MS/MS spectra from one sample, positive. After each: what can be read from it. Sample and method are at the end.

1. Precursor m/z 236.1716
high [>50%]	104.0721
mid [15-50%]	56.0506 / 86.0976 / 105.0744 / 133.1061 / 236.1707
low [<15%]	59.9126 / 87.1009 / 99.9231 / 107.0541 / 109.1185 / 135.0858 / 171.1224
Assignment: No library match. Formula: undetermined. Observed at 4.8 min.

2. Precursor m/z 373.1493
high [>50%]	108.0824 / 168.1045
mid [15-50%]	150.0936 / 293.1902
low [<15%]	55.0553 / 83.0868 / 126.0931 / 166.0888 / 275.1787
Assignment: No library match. Formula: undetermined. Low-mass fragments fit 83.0868 C6H11+, 55.0553 C4H7+. Observed at 4.5 min.

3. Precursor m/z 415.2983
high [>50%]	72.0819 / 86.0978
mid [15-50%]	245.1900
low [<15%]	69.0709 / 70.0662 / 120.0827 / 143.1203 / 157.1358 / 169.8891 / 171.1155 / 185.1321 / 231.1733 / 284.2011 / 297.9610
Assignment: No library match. Formula: undetermined. Low-mass fragments fit 72.0819 C4H10N+, 70.0662 C4H8N+, 69.0709 C5H9+. Observed at 4.4 min.

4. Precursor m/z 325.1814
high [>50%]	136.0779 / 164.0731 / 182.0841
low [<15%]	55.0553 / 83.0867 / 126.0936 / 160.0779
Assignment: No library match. Formula: undetermined. Low-mass fragments fit 83.0867 C6H11+, 55.0553 C4H7+. Observed at 4.4 min.

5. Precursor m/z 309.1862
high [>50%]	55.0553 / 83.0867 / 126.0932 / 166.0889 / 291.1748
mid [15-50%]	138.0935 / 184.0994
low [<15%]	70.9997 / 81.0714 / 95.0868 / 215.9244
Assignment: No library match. Formula: undetermined. Losses from the precursor: H2O to 291.1748. Low-mass fragments fit 83.0867 C6H11+, 55.0553 C4H7+. Observed at 4.6 min.

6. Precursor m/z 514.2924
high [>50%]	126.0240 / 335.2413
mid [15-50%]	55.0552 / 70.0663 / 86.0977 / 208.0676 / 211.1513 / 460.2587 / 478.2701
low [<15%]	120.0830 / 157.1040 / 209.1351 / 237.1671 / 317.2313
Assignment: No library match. Formula: undetermined. Losses from the precursor: 2 H2O to 478.2701, 3 H2O to 460.2587. Low-mass fragments fit 70.0663 C4H8N+, 55.0552 C4H7+. Commonly read as 70.0663 (proline immonium), though other structures fit. Observed at 4.3 min.

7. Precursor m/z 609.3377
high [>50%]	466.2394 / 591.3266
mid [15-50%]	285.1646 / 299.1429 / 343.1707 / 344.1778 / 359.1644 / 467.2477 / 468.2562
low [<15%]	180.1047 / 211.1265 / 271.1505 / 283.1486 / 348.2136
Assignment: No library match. Ranked ion formulas (unconfirmed): C35H49N2O5S+ 0.26. Losses from the precursor: H2O to 591.3266. Observed at 4.7 min.

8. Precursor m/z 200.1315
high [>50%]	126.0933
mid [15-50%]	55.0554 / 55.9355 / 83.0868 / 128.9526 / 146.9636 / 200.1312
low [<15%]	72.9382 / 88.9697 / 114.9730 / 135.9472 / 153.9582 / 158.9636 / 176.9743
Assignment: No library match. Formula: undetermined. Observed at 4.9 min.

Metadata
Species: Mus musculus
MS platform: Q Exactive
Title: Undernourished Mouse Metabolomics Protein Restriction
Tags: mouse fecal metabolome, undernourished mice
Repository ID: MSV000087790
